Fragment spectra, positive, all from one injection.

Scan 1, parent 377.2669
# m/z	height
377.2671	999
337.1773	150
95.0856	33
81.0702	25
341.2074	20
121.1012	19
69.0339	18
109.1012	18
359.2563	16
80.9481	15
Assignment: The ion is C23H37O4+. A better scan would help confirm this. Eluted at 284 s.

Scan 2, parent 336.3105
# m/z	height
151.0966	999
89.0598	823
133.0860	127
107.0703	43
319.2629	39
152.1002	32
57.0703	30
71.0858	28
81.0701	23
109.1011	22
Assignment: [M+NH4]+ of C18H38O4; probably Triethylene Glycol Monododecyl Ether, CCCCCCCCCCCCOCCOCCOCCO or a near isomer. Estimated probability 0.77. Eluted at 293 s.
Assigned peaks: 151.0966 C6H15O4+; 107.0703 C4H11O3+
Possible structures for C18H38O4 [M+NH4]+ (probability): Triethylene Glycol Monododecyl Ether, CCCCCCCCCCCCOCCOCCOCCO, p=0.77; 2-[2-(2-dodecan-2-yloxyethoxy)ethoxy]ethanol, CCCCCCCCCCC(C)OCCOCCOCCO, p=0.05; 2-[2-(2-dodecan-3-yloxyethoxy)ethoxy]ethanol, CCCCCCCCCC(CC)OCCOCCOCCO, p=0.04; not listed, p=0.14

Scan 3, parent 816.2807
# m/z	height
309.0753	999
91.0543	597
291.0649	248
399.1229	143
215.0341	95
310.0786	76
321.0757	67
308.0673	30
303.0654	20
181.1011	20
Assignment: Ion formula probably C50H42NO10+. Estimated probability 0.67. Eluted at 282 s.
Assigned peaks: 399.1229 C25H19O5+; 321.0757 C19H13O5+; 309.0753 C18H13O5+; 291.0649 C18H11O4+; 215.0341 C12H7O4+; 91.0543 C7H7+
Possible structures for C50H38O10 [M+NH4]+ (probability): O=C(Cc1ccccc1)Oc1c(OC(=O)Cc2ccccc2)c(-c2ccc(O)cc2)c(OC(=O)Cc2ccccc2)c(OC(=O)Cc2ccccc2)c1-c1ccc(O)cc1, p=0.45; not listed, p=0.55

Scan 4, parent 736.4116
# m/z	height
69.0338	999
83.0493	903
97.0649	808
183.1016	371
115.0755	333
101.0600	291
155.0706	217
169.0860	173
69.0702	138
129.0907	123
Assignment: Fragments with one fitting formula: 69.0702 C5H9+, 69.0338 C4H5O+. Candidate ion formulas, none certain: C35H62NO15+ 0.30. Eluted at 291 s.

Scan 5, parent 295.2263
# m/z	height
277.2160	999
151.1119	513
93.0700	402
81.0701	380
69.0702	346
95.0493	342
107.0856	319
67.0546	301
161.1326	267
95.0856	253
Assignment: Tentatively the lipid FA 18:3;O (C18H30O3, [M+H]+). Estimated probability 0.56. Eluted at 276 s.
Assigned peaks: 277.2160 C18H29O2+ (loss of H2O); 161.1326 C12H17+; 151.1119 C10H15O+; 107.0856 C8H11+; 95.0856 C7H11+; 95.0493 C6H7O+; 93.0700 C7H9+; 81.0701 C6H9+; 69.0702 C5H9+; 67.0546 C5H7+

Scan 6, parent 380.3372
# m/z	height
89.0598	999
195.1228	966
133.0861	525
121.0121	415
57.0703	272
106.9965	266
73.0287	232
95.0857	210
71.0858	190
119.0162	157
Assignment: Tentatively 3,6,9,12-Tetraoxatetracosan-1-ol, CCCCCCCCCCCCOCCOCCOCCOCCO or a related isomer (C20H42O5, [M+NH4]+). Estimated probability 0.65. Eluted at 294 s.
Assigned peaks: 195.1228 C8H19O5+; 95.0857 C7H11+; 73.0287 C3H5O2+; 71.0858 C5H11+; 57.0703 C4H9+
Possible structures for C20H42O5 [M+NH4]+ (probability): 3,6,9,12-Tetraoxatetracosan-1-ol, CCCCCCCCCCCCOCCOCCOCCOCCO, p=0.43; 2-[2-[2-[2-(5-methylundecoxy)ethoxy]ethoxy]ethoxy]ethanol, CCCCCCC(C)CCCCOCCOCCOCCOCCO, p=0.03; not listed, p=0.54

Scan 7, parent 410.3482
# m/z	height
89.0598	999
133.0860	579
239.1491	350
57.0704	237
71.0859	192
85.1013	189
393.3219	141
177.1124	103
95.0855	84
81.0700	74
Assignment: Tentatively 2-[2-[2-[2-(2-undecoxyethoxy)ethoxy]ethoxy]ethoxy]ethanol, CCCCCCCCCCCOCCOCCOCCOCCOCCO or a related isomer (C21H44O6, [M+NH4]+). Estimated probability 0.55. Eluted at 281 s.
Assigned peaks: 393.3219 C21H45O6+ (loss of NH3); 239.1491 C10H23O6+; 95.0855 C7H11+; 85.1013 C6H13+; 81.0700 C6H9+; 71.0859 C5H11+; 57.0704 C4H9+
Possible structures for C21H44O6 [M+NH4]+ (probability): 2-[2-[2-[2-(2-undecoxyethoxy)ethoxy]ethoxy]ethoxy]ethanol, CCCCCCCCCCCOCCOCCOCCOCCOCCO, p=0.55; CC(C)CCCCCCCCOCCOCCOCCOCCOCCO, p=0.06; CCCCCCCC(C)CCOCCOCCOCCOCCOCCO, p=0.05; CCC(C)CCCCCCCOCCOCCOCCOCCOCCO, p=0.05; not listed, p=0.29

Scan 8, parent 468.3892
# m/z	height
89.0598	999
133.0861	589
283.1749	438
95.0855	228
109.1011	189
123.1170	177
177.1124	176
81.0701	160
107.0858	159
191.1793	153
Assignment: Tentatively Hexaethylene glycol monododecyl ether, CCCCCCCCCCCCOCCOCCOCCOCCOCCOCCO or a related isomer (C24H50O7, [M+NH4]+). A better scan would help confirm this. Estimated probability 0.62. Eluted at 292 s.
Assigned peaks: 283.1749 C12H27O7+; 191.1793 C14H23+; 123.1170 C9H15+; 109.1011 C8H13+; 107.0858 C8H11+; 95.0855 C7H11+; 81.0701 C6H9+
Possible structures for C24H50O7 [M+NH4]+ (probability): Hexaethylene glycol monododecyl ether, CCCCCCCCCCCCOCCOCCOCCOCCOCCOCCO, p=0.62; not listed, p=0.38

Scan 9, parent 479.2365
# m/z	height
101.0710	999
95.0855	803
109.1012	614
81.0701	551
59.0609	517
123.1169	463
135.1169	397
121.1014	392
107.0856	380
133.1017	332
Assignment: Likely formula C22H36N2O8 ([M+Na]+, ion C22H36N2NaO8+). A better scan would help confirm this. Estimated probability 0.86. Eluted at 294 s.
Assigned peaks: 135.1169 C10H15+; 133.1017 C10H13+; 123.1169 C9H15+; 121.1014 C9H13+; 109.1012 C8H13+; 107.0856 C8H11+; 101.0710 C4H9N2O+; 95.0855 C7H11+; 81.0701 C6H9+; 59.0609 C2H7N2+

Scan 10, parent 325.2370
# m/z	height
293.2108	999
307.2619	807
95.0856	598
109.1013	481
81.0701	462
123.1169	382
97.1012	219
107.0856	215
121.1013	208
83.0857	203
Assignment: Tentatively the lipid FA 18:3;O2 methyl ester (C19H32O4, [M+H]+). Estimated probability 0.51. Eluted at 290 s.
Assigned peaks: 293.2108 C18H29O3+ (loss of CH4O); 123.1169 C9H15+; 121.1013 C9H13+; 109.1013 C8H13+; 107.0856 C8H11+; 97.1012 C7H13+; 95.0856 C7H11+; 83.0857 C6H11+; 81.0701 C6H9+

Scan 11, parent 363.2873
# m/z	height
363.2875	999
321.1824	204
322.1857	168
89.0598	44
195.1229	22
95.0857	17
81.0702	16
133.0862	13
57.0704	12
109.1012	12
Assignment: Ion formula probably C23H39O3+. A better scan would help confirm this. Eluted at 292 s.

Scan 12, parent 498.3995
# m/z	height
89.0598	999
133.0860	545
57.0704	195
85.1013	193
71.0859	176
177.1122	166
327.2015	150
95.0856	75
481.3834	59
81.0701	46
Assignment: Tentatively CCCCCCCCCCCOCCOCCOCCOCCOCCOCCOCCO or a related isomer (C25H52O8, [M+NH4]+). Likely class: Organooxygen compounds. Estimated probability 0.67. Eluted at 279 s.
Assigned peaks: 327.2015 C14H31O8+; 177.1122 C8H17O4+; 133.0860 C6H13O3+; 95.0856 C7H11+; 89.0598 C4H9O2+; 85.1013 C6H13+; 81.0701 C6H9+; 71.0859 C5H11+; 57.0704 C4H9+
Possible structures for C25H52O8 [M+NH4]+ (probability): CCCCCCCCCCCOCCOCCOCCOCCOCCOCCOCCO, p=0.67; not listed, p=0.33

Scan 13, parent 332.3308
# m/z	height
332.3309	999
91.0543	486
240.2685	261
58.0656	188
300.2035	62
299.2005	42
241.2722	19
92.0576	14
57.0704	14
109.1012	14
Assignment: [M]+ of C23H42N; probably Benzyl-dimethyl-tetradecylammonium, CCCCCCCCCCCCCC[N+](C)(C)Cc1ccccc1 or a near isomer. Likely class: Benzene and substituted derivatives. Estimated probability 0.85. Eluted at 292 s.
Assigned peaks: 332.3309 C23H42N+ precursor; 240.2685 C16H34N+ (loss of C7H8); 91.0543 C7H7+; 58.0656 C3H8N+
Possible structures for C23H42N [M]+ (probability): Benzyl-dimethyl-tetradecylammonium, CCCCCCCCCCCCCC[N+](C)(C)Cc1ccccc1, p=0.85; not listed, p=0.15

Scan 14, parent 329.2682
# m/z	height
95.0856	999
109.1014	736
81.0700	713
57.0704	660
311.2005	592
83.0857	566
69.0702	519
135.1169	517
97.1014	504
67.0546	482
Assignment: Tentatively Nonadecandioic acid, O=C(O)CCCCCCCCCCCCCCCCCC(=O)O or a related isomer (C19H36O4, [M+H]+). Likely class: Fatty Acyls. Estimated probability 0.50. Eluted at 285 s.
Assigned peaks: 135.1169 C10H15+; 109.1014 C8H13+; 97.1014 C7H13+; 95.0856 C7H11+; 83.0857 C6H11+; 81.0700 C6H9+; 69.0702 C5H9+; 67.0546 C5H7+; 57.0704 C4H9+
Possible structures for C19H36O4 [M+H]+ (probability): Nonadecandioic acid, O=C(O)CCCCCCCCCCCCCCCCCC(=O)O, p=0.43; not listed, p=0.57

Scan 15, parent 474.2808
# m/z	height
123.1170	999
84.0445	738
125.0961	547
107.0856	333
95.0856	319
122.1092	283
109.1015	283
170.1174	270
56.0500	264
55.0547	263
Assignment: Likely formula C22H36N2O8 ([M+NH4]+, ion C22H40N3O8+). This ion alone may not settle the call. Estimated probability 0.81. Eluted at 294 s.
Assigned peaks: 170.1174 C9H16NO2+; 125.0961 C8H13O+; 123.1170 C9H15+; 109.1015 C8H13+; 107.0856 C8H11+; 95.0856 C7H11+; 84.0445 C4H6NO+; 56.0500 C3H6N+; 55.0547 C4H7+

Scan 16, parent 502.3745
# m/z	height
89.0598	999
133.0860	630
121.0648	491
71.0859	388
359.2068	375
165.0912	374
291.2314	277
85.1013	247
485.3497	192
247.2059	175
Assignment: Tentatively CCCCCCCCCc1ccc(OCCOCCOCCOCCOCCOCCO)cc1 or a related isomer (C27H48O7, [M+NH4]+). Estimated probability 0.52. Eluted at 287 s.
Assigned peaks: 485.3497 C27H49O7+ (loss of NH3); 359.2068 C18H31O7+; 247.2059 C17H27O+; 165.0912 C10H13O2+; 121.0648 C8H9O+; 85.1013 C6H13+; 71.0859 C5H11+
Possible structures for C27H48O7 [M+NH4]+ (probability): CCCCCCCCCc1ccc(OCCOCCOCCOCCOCCOCCO)cc1, p=0.19; CCCCCCC(C)(C)c1ccc(OCCOCCOCCOCCOCCOCCO)cc1, p=0.06; CCCCCCCCCc1ccccc1OCCOCCOCCOCCOCCOCCO, p=0.03; not listed, p=0.72

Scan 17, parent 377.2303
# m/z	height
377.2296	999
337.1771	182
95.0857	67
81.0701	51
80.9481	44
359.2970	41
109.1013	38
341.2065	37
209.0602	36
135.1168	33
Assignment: Fragments with one fitting formula: 135.1168 C10H15+, 109.1013 C8H13+, 95.0857 C7H11+, 81.0701 C6H9+. Eluted at 283 s.

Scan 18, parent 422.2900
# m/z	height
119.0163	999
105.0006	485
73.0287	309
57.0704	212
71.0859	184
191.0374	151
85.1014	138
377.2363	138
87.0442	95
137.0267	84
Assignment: The ion is C24H40NO5+. A better scan would help confirm this. Some main peaks are unassigned, so the spectrum may be mixed. Eluted at 294 s.

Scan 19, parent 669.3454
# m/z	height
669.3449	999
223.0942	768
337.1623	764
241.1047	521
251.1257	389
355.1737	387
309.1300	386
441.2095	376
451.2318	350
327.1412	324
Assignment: Ion formula probably C32H54NaO13+. Estimated probability 0.53. Eluted at 278 s.
Assigned peaks: 669.3449 C32H54NaO13+ precursor; 441.2095 C20H34NaO9+; 337.1623 C16H26NaO6+; 327.1412 C14H24NaO7+; 309.1300 C14H22NaO6+; 251.1257 C12H20NaO4+; 241.1047 C10H18NaO5+; 223.0942 C10H16NaO4+

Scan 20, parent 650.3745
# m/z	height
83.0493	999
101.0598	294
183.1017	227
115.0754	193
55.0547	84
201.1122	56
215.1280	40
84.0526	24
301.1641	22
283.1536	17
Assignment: Likely formula C31H52O13 ([M+NH4]+, ion C31H56NO13+). Estimated probability 0.84. Eluted at 282 s.
Assigned peaks: 215.1280 C11H19O4+; 201.1122 C10H17O4+; 183.1017 C10H15O3+; 115.0754 C6H11O2+; 101.0598 C5H9O2+; 83.0493 C5H7O+; 55.0547 C4H7+
Possible structures for C31H52O13 [M+NH4]+ (probability): COC(=O)C(OC(=O)C(OC(=O)C(OC(=O)C(OC(=O)C(OC(=O)C(O)C(C)C)C(C)C)C(C)C)C(C)C)C(C)C)C(C)C, p=0.10; not listed, p=0.90

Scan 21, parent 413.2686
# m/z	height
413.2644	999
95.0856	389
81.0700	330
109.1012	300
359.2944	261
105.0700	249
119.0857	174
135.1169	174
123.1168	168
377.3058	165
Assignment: Fragments with one fitting formula: 135.1169 C10H15+, 123.1168 C9H15+, 119.0857 C9H11+, 109.1012 C8H13+, 105.0700 C8H9+, 95.0856 C7H11+, 81.0700 C6H9+. Candidate ion formulas, none certain: C26H37O4+ 0.34. Eluted at 290 s.

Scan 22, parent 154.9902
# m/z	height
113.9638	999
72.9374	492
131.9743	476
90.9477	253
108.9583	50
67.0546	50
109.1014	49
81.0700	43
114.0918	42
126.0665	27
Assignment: Likely inorganic or metal-containing ion. Estimated probability 0.80. Eluted at 281 s.

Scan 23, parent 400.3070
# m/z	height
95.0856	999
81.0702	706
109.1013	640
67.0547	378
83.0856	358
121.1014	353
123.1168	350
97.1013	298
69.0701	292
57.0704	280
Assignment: Likely formula C22H38O5 ([M+NH4]+, ion C22H42NO5+). A better scan would help confirm this. Estimated probability 0.83. Eluted at 284 s.
Assigned peaks: 123.1168 C9H15+; 121.1014 C9H13+; 109.1013 C8H13+; 97.1013 C7H13+; 95.0856 C7H11+; 83.0856 C6H11+; 81.0702 C6H9+; 69.0701 C5H9+; 67.0547 C5H7+; 57.0704 C4H9+

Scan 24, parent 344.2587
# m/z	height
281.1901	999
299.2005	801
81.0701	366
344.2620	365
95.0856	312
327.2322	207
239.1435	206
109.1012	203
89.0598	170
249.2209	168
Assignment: Likely formula C22H30O2 ([M+NH4]+, ion C22H34NO2+). Estimated probability 0.74. Eluted at 292 s.
Assigned peaks: 344.2620 C22H34NO2+ precursor; 327.2322 C22H31O2+ (loss of NH3); 299.2005 C20H27O2+ (loss of C2H7N); 281.1901 C20H25O+ (loss of C2H9NO); 249.2209 C17H29O+ (loss of C5H5NO); 109.1012 C8H13+; 95.0856 C7H11+; 81.0701 C6H9+

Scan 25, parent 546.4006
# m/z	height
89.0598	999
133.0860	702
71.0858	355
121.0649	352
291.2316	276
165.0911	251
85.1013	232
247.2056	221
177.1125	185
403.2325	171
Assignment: Tentatively CCCCCCCCCc1ccc(OCCOCCOCCOCCOCCOCCOCCO)cc1 or a related isomer (C29H52O8, [M+NH4]+). Estimated probability 0.52. Eluted at 286 s.
Assigned peaks: 403.2325 C20H35O8+; 291.2316 C19H31O2+; 247.2056 C17H27O+; 165.0911 C10H13O2+; 121.0649 C8H9O+; 85.1013 C6H13+; 71.0858 C5H11+
Possible structures for C29H52O8 [M+NH4]+ (probability): CCCCCCCCCc1ccc(OCCOCCOCCOCCOCCOCCOCCO)cc1, p=0.22; CCCCCCC(C)(C)c1ccc(OCCOCCOCCOCCOCCOCCOCCO)cc1, p=0.18; not listed, p=0.60

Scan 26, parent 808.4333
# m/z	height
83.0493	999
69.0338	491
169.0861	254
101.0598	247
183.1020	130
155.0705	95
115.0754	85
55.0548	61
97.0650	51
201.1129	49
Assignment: Likely formula C38H62O17 ([M+NH4]+, ion C38H66NO17+). Estimated probability 0.74. Eluted at 289 s.
Assigned peaks: 201.1129 C10H17O4+; 183.1020 C10H15O3+; 169.0861 C9H13O3+; 155.0705 C8H11O3+; 115.0754 C6H11O2+; 101.0598 C5H9O2+; 97.0650 C6H9O+; 83.0493 C5H7O+; 69.0338 C4H5O+; 55.0548 C4H7+

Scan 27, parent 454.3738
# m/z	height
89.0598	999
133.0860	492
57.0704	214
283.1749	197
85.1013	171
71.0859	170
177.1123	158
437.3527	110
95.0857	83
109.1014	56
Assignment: Tentatively CCCCCCCCCCCOCCOCCOCCOCCOCCOCCO or a related isomer (C23H48O7, [M+NH4]+). Likely class: Organooxygen compounds. Estimated probability 0.65. Eluted at 280 s.
Assigned peaks: 283.1749 C12H27O7+; 177.1123 C8H17O4+; 133.0860 C6H13O3+; 109.1014 C8H13+; 95.0857 C7H11+; 89.0598 C4H9O2+; 85.1013 C6H13+; 71.0859 C5H11+; 57.0704 C4H9+
Possible structures for C23H48O7 [M+NH4]+ (probability): CCCCCCCCCCCOCCOCCOCCOCCOCCOCCO, p=0.65; not listed, p=0.35

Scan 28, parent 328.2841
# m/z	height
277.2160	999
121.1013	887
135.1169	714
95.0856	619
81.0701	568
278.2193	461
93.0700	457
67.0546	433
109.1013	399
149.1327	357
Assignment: The ion is C19H38NO3+. Estimated probability 1.00. Eluted at 295 s.
Assigned peaks: 149.1327 C11H17+; 135.1169 C10H15+; 121.1013 C9H13+; 109.1013 C8H13+; 95.0856 C7H11+; 93.0700 C7H9+; 81.0701 C6H9+; 67.0546 C5H7+

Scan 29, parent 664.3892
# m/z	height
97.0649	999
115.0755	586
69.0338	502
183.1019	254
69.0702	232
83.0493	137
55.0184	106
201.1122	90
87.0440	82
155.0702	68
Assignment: Likely formula C32H54O13 ([M+NH4]+, ion C32H58NO13+). Estimated probability 0.87. Eluted at 278 s.
Assigned peaks: 201.1122 C10H17O4+; 183.1019 C10H15O3+; 155.0702 C8H11O3+; 115.0755 C6H11O2+; 97.0649 C6H9O+; 87.0440 C4H7O2+; 83.0493 C5H7O+; 69.0702 C5H9+; 69.0338 C4H5O+; 55.0184 C3H3O+

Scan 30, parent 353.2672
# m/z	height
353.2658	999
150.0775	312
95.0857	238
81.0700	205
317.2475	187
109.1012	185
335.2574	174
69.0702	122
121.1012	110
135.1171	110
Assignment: Neutral losses: H2O to 335.2574, 2 H2O to 317.2475. Fragments with one fitting formula: 135.1171 C10H15+, 121.1012 C9H13+, 109.1012 C8H13+, 95.0857 C7H11+, 81.0700 C6H9+, 69.0702 C5H9+. Eluted at 277 s.

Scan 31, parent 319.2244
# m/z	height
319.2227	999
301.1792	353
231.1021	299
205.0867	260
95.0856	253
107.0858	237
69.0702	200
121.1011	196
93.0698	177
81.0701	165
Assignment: Fragments with one fitting formula: 121.1011 C9H13+, 107.0858 C8H11+, 95.0856 C7H11+, 93.0698 C7H9+, 81.0701 C6H9+, 69.0702 C5H9+. Eluted at 290 s.

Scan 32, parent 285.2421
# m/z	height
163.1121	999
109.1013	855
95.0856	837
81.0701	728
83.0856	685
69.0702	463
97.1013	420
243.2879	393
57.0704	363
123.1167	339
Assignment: The ion is C17H33O3+. Estimated probability 0.98. Eluted at 275 s.
Assigned peaks: 123.1167 C9H15+; 109.1013 C8H13+; 97.1013 C7H13+; 95.0856 C7H11+; 83.0856 C6H11+; 81.0701 C6H9+; 69.0702 C5H9+; 57.0704 C4H9+

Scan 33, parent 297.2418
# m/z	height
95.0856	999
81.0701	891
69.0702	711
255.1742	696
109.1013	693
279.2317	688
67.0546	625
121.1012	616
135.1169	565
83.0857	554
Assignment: Tentatively the lipid FA 18:1;O2 (C18H34O4, [M+H-H2O]+). Estimated probability 0.53. Eluted at 287 s.
Assigned peaks: 279.2317 C18H31O2+ (loss of H2O); 135.1169 C10H15+; 121.1012 C9H13+; 109.1013 C8H13+; 95.0856 C7H11+; 83.0857 C6H11+; 81.0701 C6H9+; 69.0702 C5H9+; 67.0546 C5H7+

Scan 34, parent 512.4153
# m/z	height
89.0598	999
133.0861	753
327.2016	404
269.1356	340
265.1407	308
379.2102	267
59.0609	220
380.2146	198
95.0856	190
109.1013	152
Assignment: Ion formula probably C26H58NO8+. Estimated probability 0.59. Eluted at 291 s.
Assigned peaks: 327.2016 C14H31O8+; 133.0861 C6H13O3+; 109.1013 C8H13+; 95.0856 C7H11+; 89.0598 C4H9O2+
Possible structures for C26H54O8 [M+NH4]+ (probability): Dodecylheptaglycol, CCCCCCCCCCCCOCCOCCOCCOCCOCCOCCOCCO, p=0.20; not listed, p=0.80

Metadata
Source given for the study: environmental samples
Acquired on: Q Exactive
Preparation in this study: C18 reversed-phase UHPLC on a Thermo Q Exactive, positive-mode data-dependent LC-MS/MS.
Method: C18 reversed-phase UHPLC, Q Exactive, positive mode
Project: EMP 500 Metabolomics
Keywords: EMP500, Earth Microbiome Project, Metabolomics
